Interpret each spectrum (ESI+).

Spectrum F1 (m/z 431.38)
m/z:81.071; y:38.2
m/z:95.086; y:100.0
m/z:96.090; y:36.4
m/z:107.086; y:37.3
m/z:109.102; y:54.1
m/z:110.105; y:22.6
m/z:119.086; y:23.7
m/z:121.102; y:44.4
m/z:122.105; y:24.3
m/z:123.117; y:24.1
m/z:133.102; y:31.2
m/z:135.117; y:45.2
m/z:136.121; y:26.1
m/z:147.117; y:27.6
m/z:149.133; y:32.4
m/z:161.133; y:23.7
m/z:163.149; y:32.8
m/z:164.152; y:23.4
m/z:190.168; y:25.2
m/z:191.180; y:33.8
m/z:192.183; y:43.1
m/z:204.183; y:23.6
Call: Low-mass fragments fit 163.149 C12H19+, 161.133 C12H17+, 149.133 C11H17+, 147.117 C11H15+, 135.117 C10H15+, 133.102 C10H13+, 123.117 C9H15+, 119.086 C9H11+, 109.102 C8H13+, 107.086 C8H11+. Observed at 470 s.

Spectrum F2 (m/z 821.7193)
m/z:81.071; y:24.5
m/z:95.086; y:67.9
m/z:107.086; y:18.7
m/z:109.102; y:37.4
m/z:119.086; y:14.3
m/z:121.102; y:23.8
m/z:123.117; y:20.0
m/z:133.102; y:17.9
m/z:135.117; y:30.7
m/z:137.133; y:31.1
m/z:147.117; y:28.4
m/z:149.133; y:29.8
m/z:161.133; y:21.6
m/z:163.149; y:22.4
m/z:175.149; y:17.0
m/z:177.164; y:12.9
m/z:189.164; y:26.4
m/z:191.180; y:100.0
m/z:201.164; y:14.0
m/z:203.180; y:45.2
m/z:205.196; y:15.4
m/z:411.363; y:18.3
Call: Low-mass fragments fit 163.149 C12H19+, 161.133 C12H17+, 149.133 C11H17+, 147.117 C11H15+, 137.133 C10H17+, 135.117 C10H15+, 133.102 C10H13+, 123.117 C9H15+, 119.086 C9H11+, 109.102 C8H13+, 107.086 C8H11+. Observed at 471 s.

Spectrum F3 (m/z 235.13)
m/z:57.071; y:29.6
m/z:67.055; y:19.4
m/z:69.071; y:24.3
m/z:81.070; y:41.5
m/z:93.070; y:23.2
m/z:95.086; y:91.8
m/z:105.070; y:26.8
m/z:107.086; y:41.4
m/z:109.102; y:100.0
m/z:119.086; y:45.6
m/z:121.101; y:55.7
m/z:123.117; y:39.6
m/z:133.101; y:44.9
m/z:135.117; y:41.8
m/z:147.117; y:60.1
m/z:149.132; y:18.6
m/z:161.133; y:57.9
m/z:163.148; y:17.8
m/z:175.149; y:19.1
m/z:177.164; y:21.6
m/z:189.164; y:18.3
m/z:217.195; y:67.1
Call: Low-mass fragments fit 163.148 C12H19+, 149.132 C11H17+, 135.117 C10H15+, 123.117 C9H15+, 109.102 C8H13+, 107.086 C8H11+, 95.086 C7H11+, 93.070 C7H9+, 81.070 C6H9+, 69.071 C5H9+. Observed at 445 s.

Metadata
Source: Euphorbiaceae
Acquired on: Q-Exactive Plus
Preparation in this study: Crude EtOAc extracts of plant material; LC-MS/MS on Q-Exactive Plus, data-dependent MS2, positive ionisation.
Extract: ethyl acetate
Method: Q-Exactive Plus, ddMS2, positive mode
Material: plant crude extract
Setting: New Caledonia
Project: New Caledonian Euphorbiaceae part2
